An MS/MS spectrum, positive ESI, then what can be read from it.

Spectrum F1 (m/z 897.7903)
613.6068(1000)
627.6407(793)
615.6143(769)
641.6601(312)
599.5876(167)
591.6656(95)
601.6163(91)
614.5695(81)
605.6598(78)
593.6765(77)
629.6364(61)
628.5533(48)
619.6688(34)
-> Best ion formula, uncertain: C56H106NaO6+. This scan alone may not settle the call. RT = 1750 s

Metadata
Mass spectrometer: LTQ Velos ETD
Run type: pooled QC
Method: LC-MS/MS lipidomics, positive mode
Title: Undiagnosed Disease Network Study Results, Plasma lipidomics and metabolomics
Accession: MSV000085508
